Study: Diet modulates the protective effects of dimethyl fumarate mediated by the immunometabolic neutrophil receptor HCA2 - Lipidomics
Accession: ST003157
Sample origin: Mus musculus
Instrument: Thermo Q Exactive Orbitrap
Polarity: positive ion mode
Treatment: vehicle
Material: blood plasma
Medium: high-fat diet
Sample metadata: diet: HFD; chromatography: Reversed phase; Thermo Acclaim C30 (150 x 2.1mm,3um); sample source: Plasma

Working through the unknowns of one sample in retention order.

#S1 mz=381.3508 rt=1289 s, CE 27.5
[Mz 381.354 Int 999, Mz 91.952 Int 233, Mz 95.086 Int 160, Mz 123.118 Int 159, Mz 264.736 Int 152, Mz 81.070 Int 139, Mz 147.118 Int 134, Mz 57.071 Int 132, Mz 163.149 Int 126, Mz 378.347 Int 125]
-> Composition C28H45+; not identified further. Class: Steroids and steroid derivatives. A better scan would help confirm this. (p = 0.91).
Peak formulas, by exact mass: 57.071 C4H9+; 81.070 C6H9+; 95.086 C7H11+; 123.118 C9H15+; 147.118 C11H15+; 163.149 C12H19+; 381.354 C28H45+ (precursor)

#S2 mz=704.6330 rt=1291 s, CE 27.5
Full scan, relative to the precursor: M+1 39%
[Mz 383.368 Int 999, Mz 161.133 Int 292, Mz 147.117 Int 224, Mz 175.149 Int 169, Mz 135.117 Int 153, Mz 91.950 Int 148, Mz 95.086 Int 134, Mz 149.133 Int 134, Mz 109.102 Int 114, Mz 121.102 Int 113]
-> Ion C48H82NO2+, likely [M+NH4]+ of C48H78O2; structure open. Class: Steroids and steroid derivatives. (p = 0.95).
Candidates for C48H78O2 [M+NH4]+, with the chance of each: CCCCCC=CCC=CCC=CCCCCCCC(=O)OC1CCC2(C)C(=CCC3C2CCC2(C)C(C(C)C=CC(C)C(C)C)CCC32)C1 (0.11); CCC=CCC=CCC=CCC=CCCCCCC(=O)OC1CCC2(C)C(=CCC3C2CCC2(C)C(C(C)CCC(CC)C(C)C)CCC32)C1 (0.04); other (0.85)
Peak formulas, by exact mass: 95.086 C7H11+; 109.102 C8H13+; 121.102 C9H13+; 135.117 C10H15+; 147.117 C11H15+; 149.133 C11H17+; 161.133 C12H17+; 175.149 C13H19+; 383.368 C28H47+

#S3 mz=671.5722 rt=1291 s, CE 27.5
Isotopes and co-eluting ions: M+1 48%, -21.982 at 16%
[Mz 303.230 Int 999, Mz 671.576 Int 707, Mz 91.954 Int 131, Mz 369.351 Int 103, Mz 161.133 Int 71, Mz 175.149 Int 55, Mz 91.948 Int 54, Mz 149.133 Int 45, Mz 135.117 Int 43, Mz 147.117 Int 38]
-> Tentatively the lipid CE 18:2 (C45H76O2, [M+Na]+). (p = 0.56).
Peak formulas, by exact mass: 135.117 C10H15+; 149.133 C11H17+; 161.133 C12H17+; 175.149 C13H19+; 303.230 C18H32NaO2+; 671.576 C45H76NaO2+ (precursor)

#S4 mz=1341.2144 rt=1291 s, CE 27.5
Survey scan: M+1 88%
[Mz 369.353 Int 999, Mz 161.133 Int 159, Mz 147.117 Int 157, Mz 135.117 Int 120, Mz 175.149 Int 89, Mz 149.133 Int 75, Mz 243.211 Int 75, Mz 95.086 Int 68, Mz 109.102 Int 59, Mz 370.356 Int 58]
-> By mass alone: 161.133 C12H17+, 149.133 C11H17+, 147.117 C11H15+, 135.117 C10H15+, 109.102 C8H13+, 95.086 C7H11+. No formula scored well. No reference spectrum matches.

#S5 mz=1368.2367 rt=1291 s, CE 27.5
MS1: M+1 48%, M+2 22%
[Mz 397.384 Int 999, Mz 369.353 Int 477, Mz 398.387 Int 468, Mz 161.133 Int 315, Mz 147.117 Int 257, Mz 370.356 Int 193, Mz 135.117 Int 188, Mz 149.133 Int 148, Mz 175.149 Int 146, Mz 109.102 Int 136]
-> By mass alone: 161.133 C12H17+, 149.133 C11H17+, 147.117 C11H15+, 135.117 C10H15+, 109.102 C8H13+. No formula scored well. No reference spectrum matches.

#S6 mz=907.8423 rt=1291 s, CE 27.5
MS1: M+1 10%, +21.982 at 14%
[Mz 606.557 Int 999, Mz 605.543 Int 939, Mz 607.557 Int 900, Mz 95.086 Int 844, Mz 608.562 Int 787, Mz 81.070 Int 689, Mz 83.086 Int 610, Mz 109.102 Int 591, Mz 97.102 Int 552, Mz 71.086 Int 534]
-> Tentative composition C56H111N2O6+. Another ion of the same compound would help confirm this. (p = 0.76).
Peak formulas, by exact mass: 71.086 C5H11+; 81.070 C6H9+; 83.086 C6H11+; 95.086 C7H11+; 97.102 C7H13+; 109.102 C8H13+; 608.562 C38H74NO4+

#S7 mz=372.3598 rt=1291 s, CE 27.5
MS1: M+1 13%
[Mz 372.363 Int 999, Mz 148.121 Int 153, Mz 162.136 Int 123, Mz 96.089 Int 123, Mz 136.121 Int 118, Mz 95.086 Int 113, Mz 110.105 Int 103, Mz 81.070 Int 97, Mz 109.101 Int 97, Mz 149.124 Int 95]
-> By mass alone: 109.101 C8H13+, 95.086 C7H11+, 81.070 C6H9+. No formula scored well. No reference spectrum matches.

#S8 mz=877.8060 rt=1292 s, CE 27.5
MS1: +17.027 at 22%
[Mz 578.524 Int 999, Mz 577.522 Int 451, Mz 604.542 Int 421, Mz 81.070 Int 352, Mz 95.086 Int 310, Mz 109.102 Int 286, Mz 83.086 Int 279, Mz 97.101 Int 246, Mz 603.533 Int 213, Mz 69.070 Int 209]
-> Tentative composition C55H106NO6+.

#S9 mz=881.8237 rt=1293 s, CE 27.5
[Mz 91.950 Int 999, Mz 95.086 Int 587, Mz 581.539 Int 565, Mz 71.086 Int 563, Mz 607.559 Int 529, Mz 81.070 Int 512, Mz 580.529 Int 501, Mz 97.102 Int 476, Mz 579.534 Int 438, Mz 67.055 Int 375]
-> Tentative composition C54H109N2O6+. Another ion of the same compound would help confirm this. (p = 0.69) The spectrum may be mixed.
Peak formulas, by exact mass: 67.055 C5H7+; 71.086 C5H11+; 81.070 C6H9+; 95.086 C7H11+; 97.102 C7H13+; 579.534 C37H71O4+; 580.529 C36H70NO4+

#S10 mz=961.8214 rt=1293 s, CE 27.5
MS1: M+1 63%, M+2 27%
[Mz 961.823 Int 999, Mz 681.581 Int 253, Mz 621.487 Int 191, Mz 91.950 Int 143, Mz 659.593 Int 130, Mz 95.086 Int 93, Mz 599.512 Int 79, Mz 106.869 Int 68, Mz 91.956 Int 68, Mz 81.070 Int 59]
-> Ion C61H110NaO6+, likely [M+Na]+ of C61H110O6; structure open. Class: Glycerolipids. (p = 0.83).
Peak formulas, by exact mass: 81.070 C6H9+; 95.086 C7H11+; 621.487 C39H66NaO4+; 659.593 C41H80NaO4+; 961.823 C61H110NaO6+ (precursor)

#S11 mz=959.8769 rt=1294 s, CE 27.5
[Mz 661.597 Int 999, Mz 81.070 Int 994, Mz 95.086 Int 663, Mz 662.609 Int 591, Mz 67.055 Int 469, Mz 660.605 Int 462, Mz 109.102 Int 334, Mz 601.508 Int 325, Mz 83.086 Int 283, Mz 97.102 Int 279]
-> [M+NH4]+ of C60H111NO6; a weak lead is CCCCCCCCC=CCCCCCCCC(=O)OCCN(CCOC(=O)CCCCCCCC=CCCCCCCCC)CCOC(=O)CCCCCCCC=CCCCCCCCC or something close to it. A better scan would help confirm this. (p = 0.53).
Candidates for C60H111NO6 [M+NH4]+, with the chance of each: CCCCCCCCC=CCCCCCCCC(=O)OCCN(CCOC(=O)CCCCCCCC=CCCCCCCCC)CCOC(=O)CCCCCCCC=CCCCCCCCC (0.53); other (0.47)
Peak formulas, by exact mass: 67.055 C5H7+; 81.070 C6H9+; 83.086 C6H11+; 95.086 C7H11+; 97.102 C7H13+; 109.102 C8H13+; 662.609 C42H80NO4+

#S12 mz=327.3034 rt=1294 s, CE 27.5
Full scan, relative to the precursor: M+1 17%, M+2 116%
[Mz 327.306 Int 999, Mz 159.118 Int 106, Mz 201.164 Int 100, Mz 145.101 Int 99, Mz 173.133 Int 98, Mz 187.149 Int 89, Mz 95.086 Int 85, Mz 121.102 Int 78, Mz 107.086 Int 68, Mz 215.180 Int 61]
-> Tentative composition C24H39+. (p = 0.74).
Peak formulas, by exact mass: 95.086 C7H11+; 107.086 C8H11+; 121.102 C9H13+; 145.101 C11H13+ loss of C13H26; 159.118 C12H15+ loss of C12H24; 173.133 C13H17+ loss of C11H22; 187.149 C14H19+ loss of C10H20; 201.164 C15H21+ loss of C9H18; 215.180 C16H23+ loss of C8H16; 327.306 C24H39+ (precursor)

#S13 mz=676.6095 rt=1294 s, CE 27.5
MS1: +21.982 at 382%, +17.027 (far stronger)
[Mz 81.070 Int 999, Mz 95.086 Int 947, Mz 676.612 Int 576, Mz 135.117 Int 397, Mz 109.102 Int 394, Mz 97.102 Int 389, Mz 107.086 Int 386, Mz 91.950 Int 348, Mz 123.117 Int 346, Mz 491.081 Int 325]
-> By mass alone: 135.117 C10H15+, 123.117 C9H15+, 109.102 C8H13+, 107.086 C8H11+, 97.102 C7H13+, 95.086 C7H11+, 81.070 C6H9+. Candidate ion formulas, none certain: C39H82NO7+ (51% of fragment height). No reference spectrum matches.

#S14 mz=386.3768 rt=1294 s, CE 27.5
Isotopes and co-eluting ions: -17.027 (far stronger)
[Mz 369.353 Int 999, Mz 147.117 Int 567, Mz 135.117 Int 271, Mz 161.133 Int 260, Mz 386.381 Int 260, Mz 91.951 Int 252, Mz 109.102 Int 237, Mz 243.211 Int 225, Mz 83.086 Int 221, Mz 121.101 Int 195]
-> Tentative composition C27H48N+. Class: Steroids and steroid derivatives. (p = 0.77).
Peak formulas, by exact mass: 83.086 C6H11+; 109.102 C8H13+; 121.101 C9H13+; 135.117 C10H15+; 147.117 C11H15+; 161.133 C12H17+; 243.211 C18H27+ loss of C9H21N; 369.353 C27H45+ loss of NH3; 386.381 C27H48N+ (precursor)

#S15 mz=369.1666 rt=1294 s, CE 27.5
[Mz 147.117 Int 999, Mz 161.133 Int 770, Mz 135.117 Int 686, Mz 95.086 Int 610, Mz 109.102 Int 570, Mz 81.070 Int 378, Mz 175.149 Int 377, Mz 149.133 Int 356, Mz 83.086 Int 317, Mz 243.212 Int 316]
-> By mass alone: 161.133 C12H17+, 149.133 C11H17+, 147.117 C11H15+, 135.117 C10H15+, 109.102 C8H13+, 95.086 C7H11+, 83.086 C6H11+, 81.070 C6H9+. Candidate ion formulas, none certain: C17H25N2O7+ (91% of fragment height); C22H25O5+ (91% of fragment height). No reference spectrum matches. The spectrum may be mixed.

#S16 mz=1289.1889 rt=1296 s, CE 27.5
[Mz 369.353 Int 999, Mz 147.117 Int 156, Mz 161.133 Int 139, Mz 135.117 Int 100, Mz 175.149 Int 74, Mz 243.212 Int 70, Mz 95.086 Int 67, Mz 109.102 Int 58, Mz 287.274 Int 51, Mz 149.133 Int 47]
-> By mass alone: 161.133 C12H17+, 147.117 C11H15+, 135.117 C10H15+, 109.102 C8H13+, 95.086 C7H11+. No formula scored well. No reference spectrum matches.

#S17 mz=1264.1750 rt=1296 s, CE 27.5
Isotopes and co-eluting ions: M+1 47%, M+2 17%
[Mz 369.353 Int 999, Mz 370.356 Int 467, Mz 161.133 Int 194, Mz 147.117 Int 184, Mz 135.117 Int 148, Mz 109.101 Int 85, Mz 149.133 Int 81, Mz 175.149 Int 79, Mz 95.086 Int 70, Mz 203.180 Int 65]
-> By mass alone: 161.133 C12H17+, 149.133 C11H17+, 147.117 C11H15+, 135.117 C10H15+, 109.101 C8H13+, 95.086 C7H11+. No formula scored well. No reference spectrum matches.

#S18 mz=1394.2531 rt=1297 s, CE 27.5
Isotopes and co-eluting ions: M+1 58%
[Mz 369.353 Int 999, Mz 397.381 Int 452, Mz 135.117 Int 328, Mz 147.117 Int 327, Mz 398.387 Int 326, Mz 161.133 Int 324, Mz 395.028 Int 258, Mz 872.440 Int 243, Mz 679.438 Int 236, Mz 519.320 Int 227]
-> By mass alone: 161.133 C12H17+, 147.117 C11H15+, 135.117 C10H15+. No formula scored well. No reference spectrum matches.

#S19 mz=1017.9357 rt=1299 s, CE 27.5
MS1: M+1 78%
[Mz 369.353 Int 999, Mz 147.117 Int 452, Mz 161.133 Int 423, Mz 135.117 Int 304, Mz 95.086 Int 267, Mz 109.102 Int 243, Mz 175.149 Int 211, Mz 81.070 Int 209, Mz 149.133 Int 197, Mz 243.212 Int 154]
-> By mass alone: 161.133 C12H17+, 149.133 C11H17+, 147.117 C11H15+, 135.117 C10H15+, 109.102 C8H13+, 95.086 C7H11+, 81.070 C6H9+. No formula scored well. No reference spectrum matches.

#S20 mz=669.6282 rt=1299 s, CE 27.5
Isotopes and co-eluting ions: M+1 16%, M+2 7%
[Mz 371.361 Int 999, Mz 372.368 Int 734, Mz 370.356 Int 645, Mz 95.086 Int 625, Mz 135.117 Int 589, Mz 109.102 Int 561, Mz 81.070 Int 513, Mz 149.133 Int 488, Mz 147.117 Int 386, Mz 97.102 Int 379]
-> Tentative composition C44H81N2O2+. This spectrum alone may not be enough to confirm it. (p = 0.51).
Candidates for C44H80N2O2 [M+H]+, with the chance of each: CCCCCCCCCCCCCCCCCC(=O)NCc1cccc(CNC(=O)CCCCCCCCCCCCCCCCC)c1 (0.27); other (0.73)
Peak formulas, by exact mass: 81.070 C6H9+; 95.086 C7H11+; 97.102 C7H13+; 109.102 C8H13+; 135.117 C10H15+; 147.117 C11H15+; 149.133 C11H17+; 371.361 C22H47N2O2+

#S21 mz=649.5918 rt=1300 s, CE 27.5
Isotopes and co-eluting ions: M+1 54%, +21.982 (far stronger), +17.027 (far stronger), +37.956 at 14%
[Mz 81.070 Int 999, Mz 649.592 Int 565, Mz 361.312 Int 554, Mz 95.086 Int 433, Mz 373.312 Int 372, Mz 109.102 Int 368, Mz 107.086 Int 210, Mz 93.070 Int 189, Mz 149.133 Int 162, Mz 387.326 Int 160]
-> Tentatively the lipid CE 18:2 (C45H76O2, [M+H]+). (p = 0.53).
Peak formulas, by exact mass: 81.070 C6H9+; 93.070 C7H9+; 95.086 C7H11+; 107.086 C8H11+; 109.102 C8H13+; 149.133 C11H17+; 361.312 C24H41O2+; 373.312 C25H41O2+; 387.326 C26H43O2+; 649.592 C45H77O2+ (precursor)

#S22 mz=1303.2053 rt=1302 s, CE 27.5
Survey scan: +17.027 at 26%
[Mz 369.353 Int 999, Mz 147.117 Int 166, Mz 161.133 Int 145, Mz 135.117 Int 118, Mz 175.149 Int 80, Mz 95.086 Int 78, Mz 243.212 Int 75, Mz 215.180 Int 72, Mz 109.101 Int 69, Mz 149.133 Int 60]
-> By mass alone: 161.133 C12H17+, 149.133 C11H17+, 147.117 C11H15+, 135.117 C10H15+, 109.101 C8H13+, 95.086 C7H11+. No formula scored well. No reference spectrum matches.

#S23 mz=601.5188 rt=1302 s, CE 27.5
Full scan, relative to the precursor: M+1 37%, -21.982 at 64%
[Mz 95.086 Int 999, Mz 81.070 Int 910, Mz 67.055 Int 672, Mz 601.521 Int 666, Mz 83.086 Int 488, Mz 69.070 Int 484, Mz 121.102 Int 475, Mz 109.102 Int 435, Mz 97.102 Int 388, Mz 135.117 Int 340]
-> Ion C39H69O4+, likely [M+H-H2O]+ of C39H70O5; structure open. Class: Glycerolipids. (p = 0.89).
Peak formulas, by exact mass: 67.055 C5H7+; 69.070 C5H9+; 81.070 C6H9+; 83.086 C6H11+; 95.086 C7H11+; 97.102 C7H13+; 109.102 C8H13+; 121.102 C9H13+; 135.117 C10H15+; 601.521 C39H69O4+ (precursor)

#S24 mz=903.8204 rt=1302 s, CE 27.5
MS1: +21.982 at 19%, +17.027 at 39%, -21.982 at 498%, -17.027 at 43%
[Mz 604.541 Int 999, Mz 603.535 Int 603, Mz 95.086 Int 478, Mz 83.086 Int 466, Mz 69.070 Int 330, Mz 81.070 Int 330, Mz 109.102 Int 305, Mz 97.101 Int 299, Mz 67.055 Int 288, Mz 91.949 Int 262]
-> Tentative composition C57H108NO6+.

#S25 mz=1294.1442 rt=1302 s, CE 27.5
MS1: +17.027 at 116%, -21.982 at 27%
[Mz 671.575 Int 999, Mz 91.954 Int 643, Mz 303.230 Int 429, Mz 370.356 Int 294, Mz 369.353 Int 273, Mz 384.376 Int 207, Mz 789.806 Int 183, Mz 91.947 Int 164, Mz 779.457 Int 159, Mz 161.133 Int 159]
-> By mass alone: 161.133 C12H17+. No formula scored well. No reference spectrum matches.

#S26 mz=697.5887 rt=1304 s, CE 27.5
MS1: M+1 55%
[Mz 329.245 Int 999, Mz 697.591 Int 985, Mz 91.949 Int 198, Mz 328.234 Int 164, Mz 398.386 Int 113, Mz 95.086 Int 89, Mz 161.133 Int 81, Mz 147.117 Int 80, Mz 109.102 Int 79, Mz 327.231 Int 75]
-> Tentatively the lipid CE 20:3 (C47H78O2, [M+Na]+). (p = 0.52).
Peak formulas, by exact mass: 95.086 C7H11+; 109.102 C8H13+; 147.117 C11H15+; 161.133 C12H17+; 329.245 C20H34NaO2+; 697.591 C47H78NaO2+ (precursor)

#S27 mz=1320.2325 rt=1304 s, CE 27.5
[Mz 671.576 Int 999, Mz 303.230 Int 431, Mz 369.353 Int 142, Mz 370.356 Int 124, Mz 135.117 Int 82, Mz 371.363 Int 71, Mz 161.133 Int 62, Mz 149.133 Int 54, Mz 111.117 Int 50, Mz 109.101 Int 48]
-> By mass alone: 161.133 C12H17+, 149.133 C11H17+, 135.117 C10H15+. No formula scored well. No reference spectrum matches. The spectrum may be mixed.

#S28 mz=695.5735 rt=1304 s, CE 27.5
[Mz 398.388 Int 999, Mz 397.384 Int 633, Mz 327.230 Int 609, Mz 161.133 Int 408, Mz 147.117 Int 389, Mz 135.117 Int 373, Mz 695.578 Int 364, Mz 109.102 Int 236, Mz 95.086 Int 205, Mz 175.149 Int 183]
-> Ion C47H76NaO2+, likely [M+Na]+ of C47H76O2; structure open. (p = 0.80) The spectrum may be mixed.
Candidates for C47H76O2 [M+Na]+, with the chance of each: SE 29:1/18:4, CCC=CCC=CCC=CCC=CCCCCC(=O)OC1CCC2(C)C(=CCC3C2CCC2(C)C(C(C)CCC(CC)C(C)C)CCC32)C1 (0.30); CCCCCC=CCC=CCC=CCC=CCCCC(=O)OC=C(C)CCCC(C)C1CCC2C3CCC4CCCCC4(C)C3CCC12C (0.05); CCC=CCC=CCC=CCC=CCCCCCC(=O)OC1CCC2(C)C(=CCC3C2CCC2(C)C(C(C)CCC(C)C(C)C)CCC32)C1 (0.05); other (0.60)
Peak formulas, by exact mass: 95.086 C7H11+; 109.102 C8H13+; 135.117 C10H15+; 147.117 C11H15+; 161.133 C12H17+; 175.149 C13H19+; 327.230 C20H32NaO2+; 695.578 C47H76NaO2+ (precursor)

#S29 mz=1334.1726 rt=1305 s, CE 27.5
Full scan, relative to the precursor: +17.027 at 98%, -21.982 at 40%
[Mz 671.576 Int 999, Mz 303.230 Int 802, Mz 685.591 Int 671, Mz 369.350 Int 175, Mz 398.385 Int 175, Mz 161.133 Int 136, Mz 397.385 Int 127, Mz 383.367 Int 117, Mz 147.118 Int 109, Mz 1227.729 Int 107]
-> By mass alone: 161.133 C12H17+, 147.118 C11H15+. No formula scored well. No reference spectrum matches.

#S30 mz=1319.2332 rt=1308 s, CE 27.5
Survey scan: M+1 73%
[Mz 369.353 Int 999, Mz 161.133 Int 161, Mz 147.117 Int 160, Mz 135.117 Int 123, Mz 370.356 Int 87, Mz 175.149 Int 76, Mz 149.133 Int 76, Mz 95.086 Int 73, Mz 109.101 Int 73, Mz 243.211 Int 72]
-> Probably CE 18:1, C45H78O2, as [2M+NH4]+. Another ion of the same compound would help confirm this. (p = 0.73).
Peak formulas, by exact mass: 95.086 C7H11+; 109.101 C8H13+; 135.117 C10H15+; 147.117 C11H15+; 149.133 C11H17+; 161.133 C12H17+; 175.149 C13H19+; 243.211 C18H27+; 369.353 C27H45+

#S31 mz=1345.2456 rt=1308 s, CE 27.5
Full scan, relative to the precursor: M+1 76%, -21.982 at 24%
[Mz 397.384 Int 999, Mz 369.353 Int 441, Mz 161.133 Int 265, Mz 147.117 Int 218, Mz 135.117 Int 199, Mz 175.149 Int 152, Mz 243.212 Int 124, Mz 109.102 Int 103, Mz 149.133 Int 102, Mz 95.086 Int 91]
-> By mass alone: 161.133 C12H17+, 149.133 C11H17+, 147.117 C11H15+, 135.117 C10H15+, 109.102 C8H13+, 95.086 C7H11+. No formula scored well. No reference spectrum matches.

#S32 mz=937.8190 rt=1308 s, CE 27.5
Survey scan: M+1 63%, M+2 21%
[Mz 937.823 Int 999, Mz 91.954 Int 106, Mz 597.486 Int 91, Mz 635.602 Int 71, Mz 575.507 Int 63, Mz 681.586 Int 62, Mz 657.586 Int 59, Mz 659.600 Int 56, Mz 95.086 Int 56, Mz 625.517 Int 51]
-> Tentative composition C59H110NaO6+. (p = 0.85).
Peak formulas, by exact mass: 95.086 C7H11+; 597.486 C37H66NaO4+; 625.517 C39H70NaO4+; 635.602 C41H79O4+; 681.586 C43H78NaO4+; 937.823 C59H110NaO6+ (precursor)

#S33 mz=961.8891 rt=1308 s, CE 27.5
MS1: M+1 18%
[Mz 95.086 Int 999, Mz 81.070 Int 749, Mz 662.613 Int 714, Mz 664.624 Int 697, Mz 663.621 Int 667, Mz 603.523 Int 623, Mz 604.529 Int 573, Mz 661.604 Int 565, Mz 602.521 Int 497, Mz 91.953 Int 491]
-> Tentative composition C60H117N2O6+. Another ion of the same compound would help confirm this. (p = 0.87).
Peak formulas, by exact mass: 81.070 C6H9+; 95.086 C7H11+; 604.529 C38H70NO4+; 662.613 C42H80NO4+; 664.624 C42H82NO4+

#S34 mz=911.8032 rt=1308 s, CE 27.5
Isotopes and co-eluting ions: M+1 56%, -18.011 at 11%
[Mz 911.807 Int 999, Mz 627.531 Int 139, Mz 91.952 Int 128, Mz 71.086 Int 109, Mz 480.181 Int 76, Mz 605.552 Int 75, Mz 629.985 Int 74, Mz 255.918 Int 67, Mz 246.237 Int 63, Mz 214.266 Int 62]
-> Tentative composition C59H107O6+. A better scan would help confirm this.
